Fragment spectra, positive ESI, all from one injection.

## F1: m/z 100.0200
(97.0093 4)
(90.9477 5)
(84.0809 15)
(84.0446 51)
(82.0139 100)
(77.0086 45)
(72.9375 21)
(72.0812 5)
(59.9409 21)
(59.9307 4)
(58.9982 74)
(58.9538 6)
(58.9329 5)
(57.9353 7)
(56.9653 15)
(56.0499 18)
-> Not annotated. Retention time: 14 s.

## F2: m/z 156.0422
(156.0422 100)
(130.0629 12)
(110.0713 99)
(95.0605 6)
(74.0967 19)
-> Likely inorganic or metal-containing ion. This scan alone may not settle the call. Confidence 0.78. Retention time: 15 s.

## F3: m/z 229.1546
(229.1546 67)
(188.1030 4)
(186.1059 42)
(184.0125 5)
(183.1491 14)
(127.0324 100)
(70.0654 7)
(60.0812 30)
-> Composition C11H21N2O3+; not identified further. This scan alone may not settle the call. Much of the strong signal is not assigned to this ion. Retention time: 15 s.

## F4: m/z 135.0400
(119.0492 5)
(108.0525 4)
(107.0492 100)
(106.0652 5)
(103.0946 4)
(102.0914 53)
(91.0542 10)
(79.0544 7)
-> By mass alone: 79.0544 C6H7+. Retention time: 15 s.

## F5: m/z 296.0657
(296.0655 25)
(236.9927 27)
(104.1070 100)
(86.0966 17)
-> [M+K]+ of C8H20NO6P, probably Glycero-3-phosphocholine, C[N+](C)(C)CCOP(=O)([O-])OCC(O)CO. Likely class: Glycerophospholipids. Confidence 0.87. Retention time: 15 s.
Candidates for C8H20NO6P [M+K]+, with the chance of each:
- Glycero-3-phosphocholine, C[N+](C)(C)CCOP(=O)([O-])OCC(O)CO (87%)
- something else (13%)
Fragment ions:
- m/z 86.0966 C5H12N+
- m/z 104.1070 C5H14NO+ choline
- m/z 236.9927 C5H11KO6P+ (*CCOP(=O)([O-])OCC(O)CO)
- m/z 296.0655 C8H20KNO6P+ precursor

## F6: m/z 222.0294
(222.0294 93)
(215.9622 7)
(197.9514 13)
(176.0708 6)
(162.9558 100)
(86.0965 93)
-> Tentatively Phosphocholine, C[N+](C)(C)CCOP(=O)([O-])O (C5H14NO4P, [M+K]+). Likely class: Organic phosphoric acids and derivatives. Confidence 0.62. Retention time: 16 s.
Candidates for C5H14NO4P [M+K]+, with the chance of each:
- Phosphocholine, C[N+](C)(C)CCOP(=O)([O-])O (62%)
- something else (38%)
Fragment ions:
- m/z 86.0965 C5H12N+
- m/z 162.9558 C2H5KO4P+ loss of C3H9N
- m/z 222.0294 C5H14KNO4P+ precursor

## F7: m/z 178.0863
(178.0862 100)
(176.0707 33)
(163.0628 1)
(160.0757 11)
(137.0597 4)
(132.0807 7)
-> Composition C10H12NO2+; not identified further. Retention time: 16 s.

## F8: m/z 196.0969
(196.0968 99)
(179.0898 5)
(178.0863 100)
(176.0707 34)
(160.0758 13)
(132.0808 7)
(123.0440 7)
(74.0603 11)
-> Tentatively N-methyl-4,6,7-trihydroxy-1,2,3,4-tetrahydroisoquinoline, CN1Cc2cc(O)c(O)cc2C(O)C1 (C10H13NO3, [M+H]+). Confidence 0.55. Retention time: 17 s.
Candidates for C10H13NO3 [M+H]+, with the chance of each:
- N-methyl-4,6,7-trihydroxy-1,2,3,4-tetrahydroisoquinoline, CN1Cc2cc(O)c(O)cc2C(O)C1 (55%)
- 2-methyl-3,4-dihydro-1H-isoquinoline-4,7,8-triol, CN1Cc2c(ccc(O)c2O)C(O)C1 (9%)
- CN1Cc2cc(O)c(O)cc2CC1O (in silico) (3%)
- something else (33%)
Fragment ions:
- m/z 74.0603 C3H8NO+
- m/z 123.0440 C7H7O2+ loss of C3H7NO
- m/z 132.0808 C9H10N+ loss of CH2O2 + H2O
- m/z 160.0758 C10H10NO+ loss of 2 H2O
- m/z 178.0863 C10H12NO2+ loss of H2O
- m/z 196.0968 C10H14NO3+ precursor

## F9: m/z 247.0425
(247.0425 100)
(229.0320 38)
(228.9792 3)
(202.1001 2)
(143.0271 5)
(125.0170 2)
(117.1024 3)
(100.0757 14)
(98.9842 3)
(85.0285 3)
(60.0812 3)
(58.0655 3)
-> Ion C7H12NaO8+, likely [M+Na]+ of C7H12O8; structure open. Confidence 0.72. Retention time: 18 s.
Candidates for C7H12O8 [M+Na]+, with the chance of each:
- 2,3-dihydroxy-3-(3,4,5-trihydroxyoxolan-2-yl)propanoic acid, O=C(O)C(O)C(O)C1OC(O)C(O)C1O (9%)
- O=C(O)OCC1OC(O)C(O)C(O)C1O (4%)
- 2,3,4,5,6-pentahydroxy-7-oxoheptanoic acid, O=CC(O)C(O)C(O)C(O)C(O)C(=O)O (3%)
- something else (84%)
Fragment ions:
- m/z 85.0285 C4H5O2+
- m/z 229.0320 C7H10NaO7+ loss of H2O
- m/z 247.0425 C7H12NaO8+ precursor

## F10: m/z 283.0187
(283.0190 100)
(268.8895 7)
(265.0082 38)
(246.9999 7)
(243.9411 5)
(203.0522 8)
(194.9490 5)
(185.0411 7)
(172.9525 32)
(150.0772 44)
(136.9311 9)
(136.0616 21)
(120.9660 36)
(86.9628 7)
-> Ion C6H13NaO9P+, likely [M+Na]+ of C6H13O9P; structure open. Retention time: 19 s.

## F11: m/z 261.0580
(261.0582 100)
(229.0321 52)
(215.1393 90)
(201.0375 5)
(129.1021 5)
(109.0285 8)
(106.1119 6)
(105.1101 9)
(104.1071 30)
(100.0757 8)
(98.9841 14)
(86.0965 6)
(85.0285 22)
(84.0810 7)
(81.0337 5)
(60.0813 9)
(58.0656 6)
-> Ion C8H14NaO8+, likely [M+Na]+ of C8H14O8; structure open. Retention time: 19 s.

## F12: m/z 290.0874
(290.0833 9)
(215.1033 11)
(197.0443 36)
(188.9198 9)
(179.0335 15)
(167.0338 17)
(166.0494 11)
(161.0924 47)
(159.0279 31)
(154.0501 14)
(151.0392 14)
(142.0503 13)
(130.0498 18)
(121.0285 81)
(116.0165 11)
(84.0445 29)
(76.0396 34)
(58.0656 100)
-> By mass alone: 154.0501 C7H8NO3+, 142.0503 C6H8NO3+, 130.0498 C5H8NO3+, 84.0445 C4H6NO+, 76.0396 C2H6NO2+, 58.0656 C3H8N+. Retention time: 19 s.

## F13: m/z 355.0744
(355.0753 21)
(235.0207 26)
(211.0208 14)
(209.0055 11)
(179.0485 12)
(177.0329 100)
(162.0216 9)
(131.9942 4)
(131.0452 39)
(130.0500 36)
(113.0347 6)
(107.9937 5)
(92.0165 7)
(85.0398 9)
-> [M+H]+ of C10H18N4O6S2; probably Cys-Gly disulfide, NC(CSSCC(N)C(=O)NCC(=O)O)C(=O)NCC(=O)O or a near isomer. Likely class: Carboxylic acids and derivatives. Confidence 0.74. Retention time: 20 s.
Candidates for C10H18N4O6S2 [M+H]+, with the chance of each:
- Cys-Gly disulfide, NC(CSSCC(N)C(=O)NCC(=O)O)C(=O)NCC(=O)O (74%)
- something else (26%)
Fragment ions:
- m/z 85.0398 C3H5N2O+
- m/z 92.0165 C2H6NOS+
- m/z 113.0347 C4H5N2O2+
- m/z 130.0500 C5H8NO3+
- m/z 131.0452 C4H7N2O3+
- m/z 131.9942 C4H6NS2+
- m/z 162.0216 C5H8NO3S+
- m/z 177.0329 C5H9N2O3S+
- m/z 179.0485 C5H11N2O3S+
- m/z 209.0055 C5H9N2O3S2+
- m/z 211.0208 C5H11N2O3S2+
- m/z 235.0207 C7H11N2O3S2+
- m/z 355.0753 C10H19N4O6S2+ precursor

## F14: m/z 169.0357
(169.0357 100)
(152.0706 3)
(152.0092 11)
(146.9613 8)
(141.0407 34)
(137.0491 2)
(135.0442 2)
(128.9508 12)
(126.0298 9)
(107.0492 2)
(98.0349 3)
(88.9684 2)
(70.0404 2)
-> [M+H]+ of C5H4N4O3, probably Uric acid, O=c1[nH]c(=O)c2[nH]c(O)nc2[nH]1. Likely class: Imidazopyrimidines. Confidence 0.87. Retention time: 21 s.
Candidates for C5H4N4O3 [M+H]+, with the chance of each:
- Uric acid, O=c1[nH]c(=O)c2[nH]c(O)nc2[nH]1 (87%)
- 2,4-dihydro-1H-pyrazolo[4,3-d]pyrimidine-3,5,7-trione, O=c1[nH]c(=O)c2[nH][nH]c(=O)c2[nH]1 (3%)
- something else (10%)
Fragment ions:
- m/z 98.0349 C3H4N3O+ loss of C2HNO2
- m/z 126.0298 C4H4N3O2+ loss of HNCO
- m/z 141.0407 C4H5N4O2+ loss of CO
- m/z 169.0357 C5H5N4O3+ precursor

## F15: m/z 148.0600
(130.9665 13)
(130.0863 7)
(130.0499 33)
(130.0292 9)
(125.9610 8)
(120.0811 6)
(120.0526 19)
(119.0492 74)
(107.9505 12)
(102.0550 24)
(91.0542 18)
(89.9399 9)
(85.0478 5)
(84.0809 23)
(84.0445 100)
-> Best structure, with high confidence: glutamic acid, NC(CCC(=O)O)C(=O)O (C5H9NO4, [M+H]+). Retention time: 21 s.

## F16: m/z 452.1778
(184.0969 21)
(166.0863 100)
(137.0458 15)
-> By mass alone: 166.0863 C9H12NO2+, 137.0458 C5H5N4O+. Tentative formulas, best first: C19H26N5O8+ 0.26. Retention time: 22 s.

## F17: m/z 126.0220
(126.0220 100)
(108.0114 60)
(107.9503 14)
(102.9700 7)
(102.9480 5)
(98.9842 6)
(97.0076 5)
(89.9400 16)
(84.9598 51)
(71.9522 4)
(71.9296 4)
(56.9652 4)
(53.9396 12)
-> Best structure, with high confidence: Taurine, NCCS(=O)(=O)O (C2H7NO3S, [M+H]+). Retention time: 23 s.

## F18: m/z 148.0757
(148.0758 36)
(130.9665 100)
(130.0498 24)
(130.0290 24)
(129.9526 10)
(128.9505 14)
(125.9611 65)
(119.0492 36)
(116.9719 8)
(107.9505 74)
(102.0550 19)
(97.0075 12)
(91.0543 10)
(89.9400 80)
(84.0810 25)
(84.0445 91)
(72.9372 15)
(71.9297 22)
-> Composition C9H10NO+; not identified further. Much of the strong signal is not assigned to this ion. Retention time: 24 s.

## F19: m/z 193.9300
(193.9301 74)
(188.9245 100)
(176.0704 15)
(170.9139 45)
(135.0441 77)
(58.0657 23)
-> Likely inorganic or metal-containing ion. This scan alone may not settle the call. Confidence 0.78. Retention time: 24 s.

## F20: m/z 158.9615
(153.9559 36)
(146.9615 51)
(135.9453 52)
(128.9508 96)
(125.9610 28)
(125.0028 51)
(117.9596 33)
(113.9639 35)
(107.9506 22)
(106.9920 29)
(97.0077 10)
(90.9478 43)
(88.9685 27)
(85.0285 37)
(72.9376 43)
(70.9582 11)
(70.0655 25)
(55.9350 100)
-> Likely inorganic or metal-containing ion. Confidence 0.80. Retention time: 25 s.

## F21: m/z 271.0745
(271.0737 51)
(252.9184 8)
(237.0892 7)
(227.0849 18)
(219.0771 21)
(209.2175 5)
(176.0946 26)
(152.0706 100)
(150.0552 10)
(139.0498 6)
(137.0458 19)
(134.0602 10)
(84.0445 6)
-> Ion formula probably C11H15N2O4S+. Confidence 0.75. Retention time: 26 s.
Candidates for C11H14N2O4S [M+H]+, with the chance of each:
- Cc1ncc(CO)c(C2NC(C(=O)O)CS2)c1O (38%)
- something else (62%)
Fragment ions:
- m/z 84.0445 C4H6NO+
- m/z 134.0602 C8H8NO+
- m/z 150.0552 C8H8NO2+
- m/z 152.0706 C8H10NO2+
- m/z 176.0946 C10H12N2O+•
- m/z 219.0771 C11H11N2O3+ loss of H4OS
- m/z 227.0849 C10H15N2O2S+ loss of CO2
- m/z 271.0737 C11H15N2O4S+ precursor

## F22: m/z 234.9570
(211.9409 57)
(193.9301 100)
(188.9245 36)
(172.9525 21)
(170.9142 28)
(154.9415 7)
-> Likely inorganic or metal-containing ion. Confidence 0.80. Retention time: 27 s.

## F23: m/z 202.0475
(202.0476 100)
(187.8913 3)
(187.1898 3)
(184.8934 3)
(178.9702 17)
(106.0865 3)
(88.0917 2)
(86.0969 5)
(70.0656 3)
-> Ion formula probably C9H9NNaO3+. This ion alone may not settle the call. Retention time: 28 s.

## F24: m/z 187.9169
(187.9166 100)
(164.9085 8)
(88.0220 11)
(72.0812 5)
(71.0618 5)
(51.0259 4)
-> Likely inorganic or metal-containing ion. This scan alone may not settle the call. Confidence 0.78. Retention time: 28 s.

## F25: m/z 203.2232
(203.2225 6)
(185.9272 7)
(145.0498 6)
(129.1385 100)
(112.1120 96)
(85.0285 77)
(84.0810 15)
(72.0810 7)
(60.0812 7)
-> Best structure, with high confidence: Spermine, NCCCNCCCCNCCCN (C10H26N4, [M+H]+). Much of the strong signal is not assigned to this ion. Retention time: 31 s.

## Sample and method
Species: Mus musculus
MS platform: Q Exactive
Preparation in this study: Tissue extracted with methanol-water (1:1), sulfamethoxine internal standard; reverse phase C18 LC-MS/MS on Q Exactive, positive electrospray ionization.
Extract: methanol-water (1:1)
Sex: female
Method: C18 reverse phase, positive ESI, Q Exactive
Material: adrenal gland
Dataset: ABX 3D Mouse Plates 17-21
Repository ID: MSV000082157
